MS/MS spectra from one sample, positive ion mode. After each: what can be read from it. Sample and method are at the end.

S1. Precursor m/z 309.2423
peaks = [(81.070, 999, "C6H9+"), (83.086, 995, "C6H11+"), (71.086, 716, "C5H11+"), (277.216, 676, "C18H29O2+"), (111.080, 601, "C7H11O+"), (67.055, 585, "C5H7+"), (99.080, 559, "C6H11O+"), (95.086, 500, "C7H11+"), (69.070, 410, "C5H9+"), (93.070, 388, "C7H9+"), (309.244, 371, "precursor"), (149.133, 335, "C11H17+"), (189.112, 324), (107.086, 312, "C8H11+"), (123.117, 311, "C9H15+"), (121.101, 292), (55.055, 264, "C4H7+"), (109.101, 252, "C8H13+"), (139.075, 251, "C8H11O2+"), (135.117, 249), (161.132, 240, "C12H17+"), (157.086, 232)]
ID: Tentatively the lipid FA 18:3;O methyl ester (C19H32O3, [M+H]+). Confidence 0.61. tR 401 s.

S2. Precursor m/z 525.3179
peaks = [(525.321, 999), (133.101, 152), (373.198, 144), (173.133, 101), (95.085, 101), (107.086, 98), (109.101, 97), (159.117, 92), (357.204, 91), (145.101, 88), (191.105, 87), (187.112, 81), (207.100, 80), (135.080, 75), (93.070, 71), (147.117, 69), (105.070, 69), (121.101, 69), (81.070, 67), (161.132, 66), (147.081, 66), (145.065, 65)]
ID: Low-mass fragments fit 161.132 C12H17+, 109.101 C8H13+, 107.086 C8H11+, 105.070 C8H9+, 95.085 C7H11+, 93.070 C7H9+, 81.070 C6H9+. No confident formula. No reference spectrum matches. tR 393 s.

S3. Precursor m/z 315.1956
peaks = [(315.196, 999, "precursor"), (187.112, 857, "C13H15O+"), (269.190, 365, "C19H25O+"), (255.211, 351), (147.080, 200, "C10H11O+"), (227.143, 147, "C16H19O+"), (297.185, 121, "C20H25O2+"), (251.179, 99, "C19H23+"), (213.127, 95, "C15H17O+"), (199.112, 88, "C14H15O+"), (109.101, 83, "C8H13+"), (133.101, 77), (131.086, 74), (171.080, 68, "C12H11O+"), (159.117, 67), (147.117, 67), (145.101, 60), (95.086, 58, "C7H11+"), (187.077, 58), (149.096, 58, "C10H13O+"), (161.096, 57, "C11H13O+"), (173.132, 56)]
ID: Tentatively CC(C)c1ccc2c(c1)C(=O)CC1C(C)(C(=O)O)CCCC21C or a related isomer (C20H26O3, [M+H]+). Class: Prenol lipids. Confidence 0.67. tR 399 s.
Structure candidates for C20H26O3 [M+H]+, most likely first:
- 10% CC(C)c1ccc2c(c1)C(=O)CC1C(C)(C(=O)O)CCCC21C
- 6% CC(C)c1ccc2c(c1)C(=O)CC1C(C)(OC=O)CCCC21C
- 84% other

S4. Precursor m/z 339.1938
peaks = [(339.194, 999, "precursor"), (321.183, 349, "C20H26NaO2+"), (95.086, 211, "C7H11+"), (81.070, 155, "C6H9+"), (109.101, 144, "C8H13+"), (133.101, 119), (121.101, 113), (107.085, 112, "C8H11+"), (307.097, 92), (93.070, 89, "C7H9+"), (159.117, 83), (183.117, 78, "C14H15+"), (171.117, 77), (83.086, 76, "C6H11+"), (173.133, 75), (69.070, 74, "C5H9+"), (147.117, 72), (67.055, 71, "C5H7+"), (293.191, 66), (131.086, 65), (105.070, 64, "C8H9+"), (145.101, 64)]
ID: C20H28NaO3+; most likely C20H28O3 as [M+Na]+. No structure assigned. Confidence 0.73. tR 389 s.

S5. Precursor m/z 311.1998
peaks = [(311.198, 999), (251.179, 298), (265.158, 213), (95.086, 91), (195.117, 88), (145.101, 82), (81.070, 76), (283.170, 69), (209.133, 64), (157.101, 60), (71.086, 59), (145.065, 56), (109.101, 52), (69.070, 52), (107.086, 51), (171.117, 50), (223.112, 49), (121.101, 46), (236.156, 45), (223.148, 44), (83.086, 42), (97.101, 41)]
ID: Neutral losses: C2H4 to 283.170, C2H6O to 265.158, C2H4O2 to 251.179. Tentative formulas, best first: C21H27O2+, score 0.68. If C21H27O2+: assigned ions: 283.170 C19H23O2+, 265.158 C19H21O+, 251.179 C19H23+, 223.148 C17H19+, 223.112 C16H15O+, 209.133 C16H17+, 195.117 C15H15+, 145.065 C10H9O+, 109.101 C8H13+, 107.086 C8H11+, 97.101 C7H13+, 95.086 C7H11+, 83.086 C6H11+, 81.070 C6H9+, 71.086 C5H11+, 69.070 C5H9+. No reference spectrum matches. tR 390 s.

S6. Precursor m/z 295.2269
peaks = [(267.174, 999), (277.216, 963, "C18H29O2+"), (225.127, 852), (81.070, 599, "C6H9+"), (93.070, 554, "C7H9+"), (133.101, 483), (95.086, 475, "C7H11+"), (151.112, 462, "C10H15O+"), (69.070, 449, "C5H9+"), (107.086, 444, "C8H11+"), (67.055, 372, "C5H7+"), (123.080, 356, "C8H11O+"), (95.049, 350, "C6H7O+"), (161.132, 320, "C12H17+"), (79.054, 313, "C6H7+"), (109.101, 300, "C8H13+"), (147.117, 280), (135.117, 279), (121.101, 268), (81.034, 236, "C5H5O+"), (105.070, 235, "C8H9+"), (149.133, 229, "C11H17+")]
ID: Ion formula C18H31O3+; adduct and structure open. Confidence 1.00. tR 400 s.

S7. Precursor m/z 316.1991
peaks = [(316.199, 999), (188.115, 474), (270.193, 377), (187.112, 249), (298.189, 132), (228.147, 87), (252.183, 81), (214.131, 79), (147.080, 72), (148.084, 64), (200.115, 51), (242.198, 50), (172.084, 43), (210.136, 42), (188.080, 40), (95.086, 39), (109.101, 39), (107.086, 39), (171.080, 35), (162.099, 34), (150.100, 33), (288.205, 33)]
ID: Ion formula probably C20H27O3+. What was isolated is the M+1 isotope of that ion. tR 390 s.

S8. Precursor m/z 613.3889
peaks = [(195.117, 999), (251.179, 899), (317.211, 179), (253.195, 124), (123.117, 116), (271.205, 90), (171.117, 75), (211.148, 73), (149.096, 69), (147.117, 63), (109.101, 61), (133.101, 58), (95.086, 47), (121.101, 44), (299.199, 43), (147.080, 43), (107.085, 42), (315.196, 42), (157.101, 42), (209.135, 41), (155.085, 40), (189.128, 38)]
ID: Tentative formulas, best first: C40H53O5+, score 0.83. The first would be C40H52O5 as [M+H]+. If C40H53O5+: fragments: 317.211 C20H29O3+, 315.196 C20H27O3+, 271.205 C19H27O+, 253.195 C19H25+, 251.179 C19H23+, 211.148 C16H19+, 195.117 C15H15+, 155.085 C12H11+, 149.096 C10H13O+, 147.080 C10H11O+, 123.117 C9H15+, 109.101 C8H13+, 107.085 C8H11+, 95.086 C7H11+. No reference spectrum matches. tR 397 s.

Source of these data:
Source given for the study: environmental samples
MS platform: Q Exactive
Method: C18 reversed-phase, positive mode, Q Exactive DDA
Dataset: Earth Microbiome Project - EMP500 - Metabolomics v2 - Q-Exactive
